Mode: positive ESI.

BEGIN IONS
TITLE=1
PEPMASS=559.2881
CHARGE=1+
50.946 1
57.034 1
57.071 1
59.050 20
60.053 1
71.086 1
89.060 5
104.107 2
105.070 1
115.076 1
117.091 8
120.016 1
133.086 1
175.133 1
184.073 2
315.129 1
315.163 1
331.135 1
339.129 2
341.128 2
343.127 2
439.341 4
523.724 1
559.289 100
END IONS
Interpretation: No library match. No confident formula. Small ions: 133.086 C6H13O3+, 117.091 C6H13O2+, 104.107 C5H14NO+, 89.060 C4H9O2+. Elutes at 22.7 min.

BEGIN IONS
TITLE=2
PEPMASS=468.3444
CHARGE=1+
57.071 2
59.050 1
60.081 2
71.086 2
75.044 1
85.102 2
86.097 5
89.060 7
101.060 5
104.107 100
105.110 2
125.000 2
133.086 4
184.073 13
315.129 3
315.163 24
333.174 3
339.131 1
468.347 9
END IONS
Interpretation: Probably LPC O-15:0, C23H50NO6P, as [M+H]+. Confidence 0.85. Elutes at 22.7 min.
Peak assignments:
- 468.347: C23H51NO6P+ (precursor)
- 184.073: C5H15NO4P+
- 104.107: C5H14NO+
- 101.060: C5H9O2+
- 86.097: C5H12N+

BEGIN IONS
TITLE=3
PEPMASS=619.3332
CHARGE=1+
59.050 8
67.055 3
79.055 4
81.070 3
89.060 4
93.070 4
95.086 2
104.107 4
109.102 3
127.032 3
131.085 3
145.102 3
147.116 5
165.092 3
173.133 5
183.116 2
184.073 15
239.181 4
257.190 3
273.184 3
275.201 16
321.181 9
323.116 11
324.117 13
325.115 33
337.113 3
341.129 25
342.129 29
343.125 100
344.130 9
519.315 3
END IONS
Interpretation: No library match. No confident formula. Small ions: 173.133 C13H17+, 59.050 C3H7O+. Elutes at 22.7 min.

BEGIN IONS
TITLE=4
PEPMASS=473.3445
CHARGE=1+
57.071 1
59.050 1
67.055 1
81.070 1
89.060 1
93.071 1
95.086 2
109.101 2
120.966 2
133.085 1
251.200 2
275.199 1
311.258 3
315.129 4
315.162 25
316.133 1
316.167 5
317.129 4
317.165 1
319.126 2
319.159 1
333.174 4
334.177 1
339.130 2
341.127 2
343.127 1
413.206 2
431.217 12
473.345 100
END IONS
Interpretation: Ion formula probably C24H50NaO7+. Another ion of the same compound would help confirm this. Elutes at 22.7 min.

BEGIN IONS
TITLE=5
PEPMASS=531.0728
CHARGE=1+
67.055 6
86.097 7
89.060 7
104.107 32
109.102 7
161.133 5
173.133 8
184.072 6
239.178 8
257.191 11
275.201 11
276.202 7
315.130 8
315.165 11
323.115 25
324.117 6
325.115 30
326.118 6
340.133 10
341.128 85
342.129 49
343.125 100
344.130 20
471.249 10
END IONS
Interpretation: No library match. No confident formula. Small ions: 173.133 C13H17+, 109.102 C8H13+, 104.107 C5H14NO+, 89.060 C4H9O2+, 86.097 C5H12N+, 67.055 C5H7+. Elutes at 22.7 min.

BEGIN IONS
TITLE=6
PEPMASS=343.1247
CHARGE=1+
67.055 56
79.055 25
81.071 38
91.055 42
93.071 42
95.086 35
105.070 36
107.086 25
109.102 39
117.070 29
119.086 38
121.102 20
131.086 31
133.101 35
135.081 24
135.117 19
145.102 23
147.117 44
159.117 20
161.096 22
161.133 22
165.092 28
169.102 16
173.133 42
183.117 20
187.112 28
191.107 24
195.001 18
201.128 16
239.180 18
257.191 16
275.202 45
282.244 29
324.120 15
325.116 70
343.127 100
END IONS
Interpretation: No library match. No confident formula. Precursor loses H2O to 325.116. Small ions: 135.117 C10H15+, 135.081 C9H11O+, 133.101 C10H13+, 131.086 C10H11+, 121.102 C9H13+, 119.086 C9H11+, 117.070 C9H9+, 109.102 C8H13+, 107.086 C8H11+, 105.070 C8H9+, 95.086 C7H11+, 93.071 C7H9+, 91.055 C7H7+. Elutes at 22.7 min.

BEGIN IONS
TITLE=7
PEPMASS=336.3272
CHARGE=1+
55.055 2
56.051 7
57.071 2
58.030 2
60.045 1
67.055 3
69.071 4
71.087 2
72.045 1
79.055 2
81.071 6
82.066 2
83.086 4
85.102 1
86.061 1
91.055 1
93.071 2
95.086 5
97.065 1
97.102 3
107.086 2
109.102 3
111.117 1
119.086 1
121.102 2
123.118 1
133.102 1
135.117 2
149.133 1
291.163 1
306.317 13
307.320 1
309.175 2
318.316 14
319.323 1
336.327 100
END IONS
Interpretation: A weak lead: SPB 22:2;O2, C22H43NO2, [M+H-H2O]+. Confidence 0.53. Elutes at 22.7 min.
Peak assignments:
- 336.327: C22H42NO+ (precursor)
- 318.316: C22H40N+ (H2O lost)
- 306.317: C21H40N+ (CH2O lost)
- 149.133: C11H17+ (C11H25NO lost)
- 135.117: C10H15+
- 133.102: C10H13+
- 123.118: C9H15+
- 121.102: C9H13+
- 119.086: C9H11+
- 111.117: C8H15+
- 109.102: C8H13+
- 107.086: C8H11+
- 97.102: C7H13+
- 97.065: C6H9O+
- 95.086: C7H11+
- 93.071: C7H9+
- 91.055: C7H7+
- 86.061: C4H8NO+
- 85.102: C6H13+
- 83.086: C6H11+
- 82.066: C5H8N+
- 81.071: C6H9+
- 79.055: C6H7+
- 72.045: C3H6NO+
- 71.087: C5H11+
- 69.071: C5H9+
- 67.055: C5H7+
- 60.045: C2H6NO+
- 58.030: C2H4NO+
- 57.071: C4H9+
- 56.051: C3H6N+
- 55.055: C4H7+

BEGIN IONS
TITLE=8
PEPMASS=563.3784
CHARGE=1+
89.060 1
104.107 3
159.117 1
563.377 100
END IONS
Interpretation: Composition C27H56NaO10+; not identified further. Another ion of the same compound would help confirm this. Elutes at 22.7 min.

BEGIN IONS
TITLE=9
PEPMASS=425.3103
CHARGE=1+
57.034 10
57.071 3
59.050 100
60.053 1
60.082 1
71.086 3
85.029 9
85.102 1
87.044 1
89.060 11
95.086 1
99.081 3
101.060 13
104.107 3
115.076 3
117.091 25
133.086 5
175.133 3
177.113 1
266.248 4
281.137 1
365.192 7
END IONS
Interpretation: [M+H]+ of C21H44O8, probably PPG (7), CC(O)COC(C)COC(C)COC(C)COC(C)COC(C)COC(C)CO. Class: Organooxygen compounds. Confidence 0.71. Elutes at 22.7 min.
Ranked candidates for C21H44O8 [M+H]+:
- PPG (7), CC(O)COC(C)COC(C)COC(C)COC(C)COC(C)COC(C)CO, p=71%
- something else, p=29%
Peak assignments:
- 133.086: C6H13O3+
- 117.091: C6H13O2+
- 101.060: C5H9O2+
- 89.060: C4H9O2+
- 85.029: C4H5O2+
- 59.050: C3H7O+
- 57.034: C3H5O+

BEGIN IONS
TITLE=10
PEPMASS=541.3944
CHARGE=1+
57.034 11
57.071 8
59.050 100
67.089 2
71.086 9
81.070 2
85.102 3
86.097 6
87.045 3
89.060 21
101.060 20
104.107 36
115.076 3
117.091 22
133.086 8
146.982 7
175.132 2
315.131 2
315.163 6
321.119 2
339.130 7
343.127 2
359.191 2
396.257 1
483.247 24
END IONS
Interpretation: [M+H]+ of C27H56O10; probably PPG (9), CC(O)COC(C)COC(C)COC(C)COC(C)COC(C)COC(C)COC(C)COC(C)CO or a near isomer. Class: Organooxygen compounds. Confidence 0.77. Elutes at 22.7 min.
Ranked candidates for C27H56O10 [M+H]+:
- PPG (9), CC(O)COC(C)COC(C)COC(C)COC(C)COC(C)COC(C)COC(C)COC(C)CO, p=37%
- something else, p=63%
Peak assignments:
- 133.086: C6H13O3+
- 117.091: C6H13O2+
- 101.060: C5H9O2+
- 89.060: C4H9O2+
- 71.086: C5H11+
- 59.050: C3H7O+
- 57.071: C4H9+
- 57.034: C3H5O+

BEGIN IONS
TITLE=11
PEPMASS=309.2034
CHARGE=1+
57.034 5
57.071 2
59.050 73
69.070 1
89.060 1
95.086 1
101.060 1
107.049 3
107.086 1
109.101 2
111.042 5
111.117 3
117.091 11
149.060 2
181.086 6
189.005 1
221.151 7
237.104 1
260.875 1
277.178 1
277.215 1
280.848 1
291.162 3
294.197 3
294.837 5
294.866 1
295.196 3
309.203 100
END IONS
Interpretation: [M+Na]+ of C16H30O4; best candidate, uncertain: 2,2,4-Trimethyl-1,3-pentadienol diisobutyrate, CC(C)C(=O)OCC(C)(C)C(OC(=O)C(C)C)C(C)C. Confidence 0.52. Elutes at 22.7 min.
Ranked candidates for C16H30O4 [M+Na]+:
- 2,2,4-Trimethyl-1,3-pentadienol diisobutyrate, CC(C)C(=O)OCC(C)(C)C(OC(=O)C(C)C)C(C)C, p=52%
- something else, p=48%
Peak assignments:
- 309.203: C16H30NaO4+ (precursor)
- 221.151: C12H22NaO2+ (C4H8O2 lost)
- 117.091: C6H13O2+ (C10H17NaO2 lost)
- 111.042: C4H8NaO2+ (C12H22O2 lost)
- 59.050: C3H7O+
- 57.034: C3H5O+

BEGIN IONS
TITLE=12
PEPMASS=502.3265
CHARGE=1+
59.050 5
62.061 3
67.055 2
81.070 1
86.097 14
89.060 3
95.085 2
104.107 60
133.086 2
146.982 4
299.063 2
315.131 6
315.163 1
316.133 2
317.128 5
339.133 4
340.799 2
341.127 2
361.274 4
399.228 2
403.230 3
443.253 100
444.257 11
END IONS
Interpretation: C24H50NNaO6P+; most likely C24H50NO6P as [M+Na]+. No structure assigned. Confidence 0.97. Elutes at 22.7 min.
Peak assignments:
- 443.253: C21H41NaO6P+ (C3H9N lost)
- 361.274: C23H37O3+ (CH13NNaO3P lost)
- 104.107: C5H14NO+
- 86.097: C5H12N+
- 59.050: C3H7O+

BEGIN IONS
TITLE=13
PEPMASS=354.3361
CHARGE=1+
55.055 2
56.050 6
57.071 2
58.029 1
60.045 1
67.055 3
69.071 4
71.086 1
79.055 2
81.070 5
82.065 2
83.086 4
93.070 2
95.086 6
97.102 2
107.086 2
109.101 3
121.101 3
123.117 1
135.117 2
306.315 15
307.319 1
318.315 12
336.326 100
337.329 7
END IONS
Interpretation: Composition C22H44NO2+; not identified further. Elutes at 22.8 min.

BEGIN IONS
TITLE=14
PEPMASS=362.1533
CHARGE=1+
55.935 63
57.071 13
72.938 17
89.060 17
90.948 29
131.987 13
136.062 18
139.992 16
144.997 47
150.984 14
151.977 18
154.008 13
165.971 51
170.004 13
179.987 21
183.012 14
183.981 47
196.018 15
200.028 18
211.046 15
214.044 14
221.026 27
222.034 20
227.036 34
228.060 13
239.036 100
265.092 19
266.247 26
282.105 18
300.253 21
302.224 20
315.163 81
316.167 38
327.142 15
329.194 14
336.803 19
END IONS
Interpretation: Likely iron adduct ion: FeC17H28N3O2+. Confidence 0.65. Elutes at 22.8 min.

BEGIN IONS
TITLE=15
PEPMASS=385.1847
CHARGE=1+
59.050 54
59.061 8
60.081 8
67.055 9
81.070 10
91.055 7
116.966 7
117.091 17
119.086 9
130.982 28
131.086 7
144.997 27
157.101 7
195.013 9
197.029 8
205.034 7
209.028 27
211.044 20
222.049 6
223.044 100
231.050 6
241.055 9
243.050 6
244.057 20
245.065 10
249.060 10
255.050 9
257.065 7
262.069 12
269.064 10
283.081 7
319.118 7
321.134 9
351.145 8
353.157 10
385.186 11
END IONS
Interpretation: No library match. No confident formula. Small ions: 157.101 C12H13+, 131.086 C10H11+, 119.086 C9H11+, 117.091 C6H13O2+, 91.055 C7H7+, 81.070 C6H9+, 60.081 C3H10N+, 59.061 C2H7N2+. Elutes at 22.8 min.

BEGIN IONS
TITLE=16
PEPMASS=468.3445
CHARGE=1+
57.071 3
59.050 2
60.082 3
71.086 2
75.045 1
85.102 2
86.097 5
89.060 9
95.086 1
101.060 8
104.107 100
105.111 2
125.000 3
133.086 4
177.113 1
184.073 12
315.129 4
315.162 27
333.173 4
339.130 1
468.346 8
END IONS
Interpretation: Probably LPC O-15:0, C23H50NO6P, as [M+H]+. Confidence 0.84. Elutes at 22.8 min.
Peak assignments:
- 468.346: C23H51NO6P+ (precursor)
- 184.073: C5H15NO4P+
- 104.107: C5H14NO+
- 101.060: C5H9O2+
- 86.097: C5H12N+

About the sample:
Organism or sample type: Bathymodiolus childressi
Acquired on: Q Exactive
Preparation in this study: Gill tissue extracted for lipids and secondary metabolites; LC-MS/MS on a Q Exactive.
Material: gill tissue
Dataset: Bathymodiolus comp
Keywords: metabolomics
Repository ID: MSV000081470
